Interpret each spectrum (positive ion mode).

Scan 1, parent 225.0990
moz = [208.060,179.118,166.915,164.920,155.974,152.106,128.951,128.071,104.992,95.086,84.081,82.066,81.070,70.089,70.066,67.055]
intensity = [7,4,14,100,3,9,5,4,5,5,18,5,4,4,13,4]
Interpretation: Likely inorganic or metal-containing ion. A better scan would help confirm this. Confidence 0.78. RT 0.5 min.

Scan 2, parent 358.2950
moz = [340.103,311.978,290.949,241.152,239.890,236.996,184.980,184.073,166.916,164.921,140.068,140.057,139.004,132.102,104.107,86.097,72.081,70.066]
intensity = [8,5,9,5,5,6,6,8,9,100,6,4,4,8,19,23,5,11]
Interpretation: Best ion formula, uncertain: C20H40NO4+. This spectrum alone may not be enough to confirm it. Some main peaks are unassigned, so the spectrum may be mixed. RT 0.5 min.

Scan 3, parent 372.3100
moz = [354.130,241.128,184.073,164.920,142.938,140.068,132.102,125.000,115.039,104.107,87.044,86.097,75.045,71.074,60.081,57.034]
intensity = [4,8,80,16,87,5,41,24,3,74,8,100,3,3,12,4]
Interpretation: Fragments with one fitting formula: 104.107 C5H14NO+, 87.044 C4H7O2+, 86.097 C5H12N+, 60.081 C3H10N+. Often a marker: 104.107 (choline); isomers are possible. No formula scored well. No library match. RT 0.5 min.

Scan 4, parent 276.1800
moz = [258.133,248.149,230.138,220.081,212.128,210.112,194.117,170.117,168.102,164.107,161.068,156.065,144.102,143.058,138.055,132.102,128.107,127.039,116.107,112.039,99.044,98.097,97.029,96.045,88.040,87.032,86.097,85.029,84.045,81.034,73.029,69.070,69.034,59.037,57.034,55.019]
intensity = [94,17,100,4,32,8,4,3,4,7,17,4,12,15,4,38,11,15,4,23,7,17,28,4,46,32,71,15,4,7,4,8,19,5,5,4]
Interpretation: Likely inorganic or metal-containing ion. A better scan would help confirm this. Confidence 0.78. RT 0.5 min.

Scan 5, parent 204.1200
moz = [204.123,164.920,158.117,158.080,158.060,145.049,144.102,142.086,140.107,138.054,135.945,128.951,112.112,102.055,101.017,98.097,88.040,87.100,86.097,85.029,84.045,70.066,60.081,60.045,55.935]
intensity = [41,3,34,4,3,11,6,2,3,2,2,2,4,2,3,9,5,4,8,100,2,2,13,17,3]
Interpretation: Likely inorganic or metal-containing ion. A better scan would help confirm this. Confidence 0.78. RT 0.5 min.

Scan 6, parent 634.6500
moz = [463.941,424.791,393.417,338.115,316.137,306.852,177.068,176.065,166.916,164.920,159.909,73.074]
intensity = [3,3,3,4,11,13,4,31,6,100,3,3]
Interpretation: Likely inorganic or metal-containing ion. Confidence 0.80. RT 0.5 min.

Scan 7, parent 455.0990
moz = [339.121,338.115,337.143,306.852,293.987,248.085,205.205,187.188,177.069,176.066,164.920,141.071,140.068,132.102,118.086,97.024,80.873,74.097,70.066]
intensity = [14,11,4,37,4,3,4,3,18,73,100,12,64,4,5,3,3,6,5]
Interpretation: Likely inorganic or metal-containing ion. A better scan would help confirm this. Confidence 0.78. RT 0.5 min.

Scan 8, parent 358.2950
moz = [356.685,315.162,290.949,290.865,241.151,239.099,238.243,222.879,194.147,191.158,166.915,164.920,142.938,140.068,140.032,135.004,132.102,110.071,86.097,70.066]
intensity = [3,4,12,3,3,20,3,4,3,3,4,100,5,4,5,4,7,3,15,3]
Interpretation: Best ion formula, uncertain: C20H40NO4+. This spectrum alone may not be enough to confirm it. Some main peaks are unassigned, so the spectrum may be mixed. RT 0.5 min.

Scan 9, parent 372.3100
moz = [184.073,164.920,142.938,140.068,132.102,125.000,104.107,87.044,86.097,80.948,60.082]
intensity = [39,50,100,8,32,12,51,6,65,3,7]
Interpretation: Fragments with one fitting formula: 104.107 C5H14NO+, 87.044 C4H7O2+, 86.097 C5H12N+, 60.082 C3H10N+. Often a marker: 104.107 (choline); isomers are possible. No formula scored well. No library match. RT 0.5 min.

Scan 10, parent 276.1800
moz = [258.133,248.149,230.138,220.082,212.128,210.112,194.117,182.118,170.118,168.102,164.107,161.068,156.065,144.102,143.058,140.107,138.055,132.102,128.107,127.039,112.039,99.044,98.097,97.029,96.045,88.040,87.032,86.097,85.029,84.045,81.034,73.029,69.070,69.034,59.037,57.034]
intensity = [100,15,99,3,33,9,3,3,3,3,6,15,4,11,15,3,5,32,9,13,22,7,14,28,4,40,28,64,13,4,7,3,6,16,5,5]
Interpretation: Likely inorganic or metal-containing ion. A better scan would help confirm this. Confidence 0.78. RT 0.5 min.

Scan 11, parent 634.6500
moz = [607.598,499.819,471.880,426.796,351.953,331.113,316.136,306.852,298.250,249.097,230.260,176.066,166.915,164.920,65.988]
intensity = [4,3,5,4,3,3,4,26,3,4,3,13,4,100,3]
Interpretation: Likely inorganic or metal-containing ion. Confidence 0.80. RT 0.5 min.

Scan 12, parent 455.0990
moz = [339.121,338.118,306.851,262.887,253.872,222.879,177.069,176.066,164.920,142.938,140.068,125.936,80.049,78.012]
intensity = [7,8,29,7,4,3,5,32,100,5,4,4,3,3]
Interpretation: Likely inorganic or metal-containing ion. A better scan would help confirm this. Confidence 0.78. RT 0.5 min.

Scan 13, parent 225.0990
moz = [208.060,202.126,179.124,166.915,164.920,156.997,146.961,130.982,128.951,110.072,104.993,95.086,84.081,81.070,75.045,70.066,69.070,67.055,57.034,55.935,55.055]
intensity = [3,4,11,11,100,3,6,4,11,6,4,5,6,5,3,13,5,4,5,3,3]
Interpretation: Likely inorganic or metal-containing ion. A better scan would help confirm this. Confidence 0.78. RT 0.5 min.

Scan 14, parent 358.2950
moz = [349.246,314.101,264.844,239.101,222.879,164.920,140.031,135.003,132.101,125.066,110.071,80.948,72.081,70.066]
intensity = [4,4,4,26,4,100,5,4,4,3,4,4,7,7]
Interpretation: Fragments with one fitting formula: 72.081 C4H10N+, 70.066 C4H8N+. No formula scored well. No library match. RT 0.5 min.

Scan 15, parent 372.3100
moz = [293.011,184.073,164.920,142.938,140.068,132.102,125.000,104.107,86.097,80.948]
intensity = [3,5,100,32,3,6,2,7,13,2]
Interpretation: Ion formula C21H42NO4+; adduct and structure open. A better scan would help confirm this. Some main peaks are unassigned, so the spectrum may be mixed. RT 0.5 min.

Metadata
Organism or sample type: Papio
MS platform: Q Exactive
Preparation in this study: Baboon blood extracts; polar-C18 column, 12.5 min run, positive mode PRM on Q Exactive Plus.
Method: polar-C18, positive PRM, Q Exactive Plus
Material: blood
Data set: Massive UTEP BB Pos PRM 04192019
